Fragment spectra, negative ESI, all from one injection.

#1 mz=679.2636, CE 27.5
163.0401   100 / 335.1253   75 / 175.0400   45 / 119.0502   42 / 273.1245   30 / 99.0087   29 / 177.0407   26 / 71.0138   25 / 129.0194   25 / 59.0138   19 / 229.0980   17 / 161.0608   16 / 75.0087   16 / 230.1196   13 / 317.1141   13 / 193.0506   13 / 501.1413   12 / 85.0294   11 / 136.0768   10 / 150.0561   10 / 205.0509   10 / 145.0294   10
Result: Fragments with one fitting formula: 136.0768 C8H10NO-, 99.0087 C4H3O3-, 85.0294 C4H5O2-, 75.0087 C2H3O3-, 71.0138 C3H3O2-, 59.0138 C2H3O2-.

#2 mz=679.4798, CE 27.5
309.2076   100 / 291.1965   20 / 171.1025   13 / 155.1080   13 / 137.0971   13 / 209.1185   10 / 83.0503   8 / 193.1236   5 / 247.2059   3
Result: Tentative formulas, best first: C39H67O9-, score 0.89. Under C39H67O9-: assigned ions: 309.2076 C18H29O4-, 291.1965 C18H27O3-, 209.1185 C12H17O3-, 193.1236 C12H17O2-, 171.1025 C9H15O3-, 155.1080 C9H15O2-, 137.0971 C9H13O-, 83.0503 C5H7O-.

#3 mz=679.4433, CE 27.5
59.0138   100 = C2H3O2- / 637.4327   19 = C36H61O9- / 101.0244   19 = C4H5O3- / 619.4225   17 = C36H59O8- / 71.0138   16 = C3H3O2- / 679.4442   14 = C38H63O10- (precursor) / 85.0294   11 = C4H5O2- / 113.0243   10 = C5H5O3- / 73.0294   8 = C3H5O2- / 399.3286   5 = C27H43O2- / 161.0458   4 = C6H9O5- / 475.3808   4 = C30H51O4- / 99.0085   3 / 83.0139   3
Result: Ion formula probably C38H63O10-.

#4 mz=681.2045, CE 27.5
301.1084   100 = C17H17O5- / 637.2145   100 = C30H37O15- / 135.0452   24 = C8H7O2- / 121.0295   18 = C7H5O2- / 286.0845   15 = C16H14O5-• / 109.0294   8 = C6H5O2- / 59.0137   7 = C2H3O2- / 179.0710   5 = C10H11O3- / 271.0619   4 = C15H11O5- / 122.0370   4 / 621.4012   4 / 99.0089   4 / 71.0138   4 / 113.0245   3 / 87.0452   3
Result: Ion formula probably C31H37O17-.

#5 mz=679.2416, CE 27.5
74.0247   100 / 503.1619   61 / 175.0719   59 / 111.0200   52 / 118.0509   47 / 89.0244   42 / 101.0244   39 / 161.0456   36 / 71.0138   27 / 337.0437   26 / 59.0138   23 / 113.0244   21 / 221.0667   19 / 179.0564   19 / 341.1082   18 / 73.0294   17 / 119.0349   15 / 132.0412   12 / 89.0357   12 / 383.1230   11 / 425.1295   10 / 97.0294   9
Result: Fragments with one fitting formula: 118.0509 C4H8NO3-, 113.0244 C5H5O3-, 111.0200 C4H3N2O2-, 101.0244 C4H5O3-, 97.0294 C5H5O2-, 89.0244 C3H5O3-, 74.0247 C2H4NO2-, 73.0294 C3H5O2-, 71.0138 C3H3O2-, 59.0138 C2H3O2-. Often a marker: 113.0244 (hexuronic acid or hexose fragment), 89.0244 (lactate), 74.0247 (glycinate); isomers are possible.

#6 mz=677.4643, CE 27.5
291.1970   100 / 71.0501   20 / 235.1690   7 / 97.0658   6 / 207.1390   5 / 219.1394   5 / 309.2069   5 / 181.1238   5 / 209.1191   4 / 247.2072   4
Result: Fragments with one fitting formula: 97.0658 C6H9O-, 71.0501 C4H7O-. Tentative formulas, best first: C40H61N4O5-, score 0.09.

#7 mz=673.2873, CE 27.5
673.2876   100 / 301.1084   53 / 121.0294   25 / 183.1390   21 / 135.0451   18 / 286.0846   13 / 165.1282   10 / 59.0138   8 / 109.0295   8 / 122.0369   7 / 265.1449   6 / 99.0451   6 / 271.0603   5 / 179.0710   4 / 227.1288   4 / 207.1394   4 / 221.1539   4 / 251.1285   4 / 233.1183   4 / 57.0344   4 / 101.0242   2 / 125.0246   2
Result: Fragments with one fitting formula: 109.0295 C6H5O2-, 99.0451 C5H7O2-, 59.0138 C2H3O2-, 57.0344 C3H5O-. Tentative formulas, best first: C36H41N4O9-, score 0.09.

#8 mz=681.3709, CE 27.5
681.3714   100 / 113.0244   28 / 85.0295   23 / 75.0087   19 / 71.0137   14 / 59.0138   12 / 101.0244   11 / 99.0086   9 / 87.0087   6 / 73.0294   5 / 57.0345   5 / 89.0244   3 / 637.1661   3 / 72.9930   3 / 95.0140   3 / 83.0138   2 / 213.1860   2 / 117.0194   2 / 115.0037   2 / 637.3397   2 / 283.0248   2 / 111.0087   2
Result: Tentative formulas, best first: C32H57O15-, score 0.84. Under C32H57O15-: fragment formulas: 213.1860 C13H25O2-, 117.0194 C4H5O4-, 115.0037 C4H3O4-, 113.0244 C5H5O3-, 111.0087 C5H3O3-, 101.0244 C4H5O3-, 99.0086 C4H3O3-, 95.0140 C5H3O2-, 89.0244 C3H5O3-, 87.0087 C3H3O3-, 85.0295 C4H5O2-, 83.0138 C4H3O2-, 75.0087 C2H3O3-, 73.0294 C3H5O2-, 72.9930 C2HO3-, 71.0137 C3H3O2-, 59.0138 C2H3O2-, 57.0345 C3H5O-.

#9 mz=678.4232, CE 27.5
59.0139   100 = C2H3O2- / 678.4275   67 = C37H60NO10- (precursor) / 618.4120   39 / 113.0240   11 = C5H5O3- / 89.0245   9 = C3H5O3- / 71.0139   8 = C3H3O2- / 635.4189   8 = C36H59O9- / 99.0450   7 = C5H7O2- / 101.0246   7 = C4H5O3- / 57.0345   7 = C3H5O- / 636.4187   7 / 130.0871   7 = C6H12NO2- / 322.2057   7 / 73.0291   6 = C3H5O2- / 268.1236   5 / 196.8053   5
Result: Ion formula probably C37H60NO10-.

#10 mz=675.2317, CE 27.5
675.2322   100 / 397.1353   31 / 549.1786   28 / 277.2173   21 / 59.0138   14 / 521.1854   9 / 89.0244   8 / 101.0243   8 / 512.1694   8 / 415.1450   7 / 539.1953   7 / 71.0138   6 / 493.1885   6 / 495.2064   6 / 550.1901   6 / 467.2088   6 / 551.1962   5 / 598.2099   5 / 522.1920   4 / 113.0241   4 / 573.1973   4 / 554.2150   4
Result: Fragments with one fitting formula: 113.0241 C5H5O3-, 101.0243 C4H5O3-, 89.0244 C3H5O3-, 71.0138 C3H3O2-, 59.0138 C2H3O2-. Often a marker: 89.0244 (lactate); isomers are possible.

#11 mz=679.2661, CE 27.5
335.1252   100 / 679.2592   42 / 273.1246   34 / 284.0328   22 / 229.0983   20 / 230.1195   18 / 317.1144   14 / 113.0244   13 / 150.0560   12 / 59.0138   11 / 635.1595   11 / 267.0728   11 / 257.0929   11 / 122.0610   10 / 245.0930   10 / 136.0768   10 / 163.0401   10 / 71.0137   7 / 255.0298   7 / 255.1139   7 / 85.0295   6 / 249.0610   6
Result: Fragments with one fitting formula: 136.0768 C8H10NO-, 122.0610 C7H8NO-, 113.0244 C5H5O3-, 85.0295 C4H5O2-, 71.0137 C3H3O2-, 59.0138 C2H3O2-. Tentative formulas, best first: C39H39N2O9-, score 0.28.

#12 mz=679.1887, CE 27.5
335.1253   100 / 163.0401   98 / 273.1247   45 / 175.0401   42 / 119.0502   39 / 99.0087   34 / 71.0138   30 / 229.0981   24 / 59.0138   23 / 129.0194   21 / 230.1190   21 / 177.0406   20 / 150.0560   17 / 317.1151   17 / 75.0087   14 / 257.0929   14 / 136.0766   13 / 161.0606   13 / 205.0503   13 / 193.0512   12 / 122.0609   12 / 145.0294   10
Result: Fragments with one fitting formula: 122.0609 C7H8NO-, 99.0087 C4H3O3-, 75.0087 C2H3O3-, 71.0138 C3H3O2-, 59.0138 C2H3O2-. Tentative formulas, best first: C32H31N4O13-, score 0.37.

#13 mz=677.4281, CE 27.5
59.0138   100 = C2H3O2- / 677.4274   12 = C38H61O10- (precursor) / 71.0138   7 = C3H3O2- / 101.0243   5 = C4H5O3- / 635.4172   5 = C36H59O9- / 85.0296   4
Result: Ion formula probably C38H61O10-.

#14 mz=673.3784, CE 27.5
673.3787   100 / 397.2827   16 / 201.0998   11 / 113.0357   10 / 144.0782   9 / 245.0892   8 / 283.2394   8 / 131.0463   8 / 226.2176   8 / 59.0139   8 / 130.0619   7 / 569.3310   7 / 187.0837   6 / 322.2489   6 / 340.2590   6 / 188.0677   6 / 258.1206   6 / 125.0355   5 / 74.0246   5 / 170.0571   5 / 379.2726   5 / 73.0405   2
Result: Fragments with one fitting formula: 170.0571 C6H8N3O3-, 144.0782 C5H10N3O2-, 125.0355 C5H5N2O2-, 113.0357 C4H5N2O2-, 74.0246 C2H4NO2-, 73.0405 C2H5N2O-, 59.0139 C2H3O2-. Often a marker: 74.0246 (glycinate); isomers are possible. Tentative formulas, best first: C30H53N6O11-, score 0.20.

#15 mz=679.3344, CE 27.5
637.3246   100 = C33H49O12- / 59.0139   52 = C2H3O2- / 679.3332   36 = C35H51O13- (precursor) / 89.0245   35 = C3H5O3- / 619.3134   31 = C33H47O11- / 113.0245   29 = C5H5O3- / 283.0620   29 = C16H11O5- / 101.0243   28 = C4H5O3- / 71.0138   27 = C3H3O2- / 161.0458   25 = C6H9O5- / 221.0664   24 = C8H13O7- / 179.0564   21 = C6H11O6- / 343.2282   19 = C22H31O3- / 119.0351   19 = C4H7O4- / 131.0352   15 = C5H7O4- / 85.0296   14 = C4H5O2- / 73.0295   9 = C3H5O2- / 87.0088   6 = C3H3O3- / 203.0565   6 = C8H11O6- / 143.0353   6 = C6H7O4- / 263.0777   4 / 99.0086   4
Result: Ion formula probably C35H51O13-. Likely class: Steroids and steroid derivatives.

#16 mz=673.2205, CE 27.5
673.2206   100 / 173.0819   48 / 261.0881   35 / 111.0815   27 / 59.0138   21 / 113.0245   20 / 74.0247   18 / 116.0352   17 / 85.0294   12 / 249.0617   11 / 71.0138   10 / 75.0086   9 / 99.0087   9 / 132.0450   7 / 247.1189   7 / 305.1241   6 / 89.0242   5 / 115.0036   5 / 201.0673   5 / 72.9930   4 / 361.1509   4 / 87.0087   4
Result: Fragments with one fitting formula: 116.0352 C4H6NO3-, 115.0036 C4H3O4-, 113.0245 C5H5O3-, 111.0815 C7H11O-, 99.0087 C4H3O3-, 89.0242 C3H5O3-, 87.0087 C3H3O3-, 85.0294 C4H5O2-, 75.0086 C2H3O3-, 74.0247 C2H4NO2-, 72.9930 C2HO3-, 71.0138 C3H3O2-, 59.0138 C2H3O2-. Often a marker: 113.0245 (hexuronic acid or hexose fragment), 74.0247 (glycinate); isomers are possible. Tentative formulas, best first: C27H37N4O16-, score 0.35.

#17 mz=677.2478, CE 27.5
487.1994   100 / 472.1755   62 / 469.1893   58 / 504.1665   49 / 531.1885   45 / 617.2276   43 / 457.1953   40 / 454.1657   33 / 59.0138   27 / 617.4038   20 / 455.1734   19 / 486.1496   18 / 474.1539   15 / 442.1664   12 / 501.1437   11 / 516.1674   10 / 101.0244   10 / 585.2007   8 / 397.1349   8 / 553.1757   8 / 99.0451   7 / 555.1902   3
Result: Losses from the precursor: C2H4O2 to 617.2276. Fragments with one fitting formula: 101.0244 C4H5O3-, 99.0451 C5H7O2-, 59.0138 C2H3O2-.

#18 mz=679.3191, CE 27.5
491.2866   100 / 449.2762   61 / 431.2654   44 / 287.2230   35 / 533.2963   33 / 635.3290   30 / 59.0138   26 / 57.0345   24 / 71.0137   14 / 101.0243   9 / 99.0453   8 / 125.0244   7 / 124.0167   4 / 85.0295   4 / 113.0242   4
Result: Losses from the precursor: CO2 to 635.3290. Tentative formulas, best first: C31H51O16-, score 0.78. Under C31H51O16-: main product ions: 635.3290 C30H51O14-, 533.2963 C26H45O11-, 491.2866 C24H43O10-, 449.2762 C22H41O9-, 431.2654 C22H39O8-, 287.2230 C16H31O4-, 125.0244 C6H5O3-, 101.0243 C4H5O3-, 99.0453 C5H7O2-, 71.0137 C3H3O2-, 59.0138 C2H3O2-, 57.0345 C3H5O-.

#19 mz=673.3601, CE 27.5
57.0345   100 = C3H5O- / 99.0452   94 = C5H7O2- / 59.0138   65 = C2H3O2- / 125.0243   56 = C6H5O3- / 277.2175   48 = C18H29O2- / 101.0244   17 = C4H5O3- / 673.3619   6 = C37H53O11- (precursor)
Result: Likely formula C37H54O11 ([M-H]-, ion C37H53O11-).

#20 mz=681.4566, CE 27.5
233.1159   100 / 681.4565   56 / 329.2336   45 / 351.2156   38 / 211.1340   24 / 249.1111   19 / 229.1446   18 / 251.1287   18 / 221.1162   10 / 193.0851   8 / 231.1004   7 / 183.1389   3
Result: Unknown.

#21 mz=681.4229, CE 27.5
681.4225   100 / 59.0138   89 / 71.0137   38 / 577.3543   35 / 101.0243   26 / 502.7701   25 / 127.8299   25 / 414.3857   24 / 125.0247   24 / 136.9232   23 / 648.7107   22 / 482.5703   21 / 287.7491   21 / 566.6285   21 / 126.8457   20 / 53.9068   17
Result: Ion formula probably C37H61O11-.

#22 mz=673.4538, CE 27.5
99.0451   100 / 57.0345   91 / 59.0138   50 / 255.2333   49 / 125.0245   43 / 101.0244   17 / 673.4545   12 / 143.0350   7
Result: Tentative formulas, best first: C36H65O11-, score 0.88. Under C36H65O11-: main product ions: 255.2333 C16H31O2-, 143.0350 C6H7O4-, 125.0245 C6H5O3-, 101.0244 C4H5O3-, 99.0451 C5H7O2-, 59.0138 C2H3O2-, 57.0345 C3H5O-.

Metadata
Source given for the study: Astragalus membranaceus
MS platform: Q Exactive
Project: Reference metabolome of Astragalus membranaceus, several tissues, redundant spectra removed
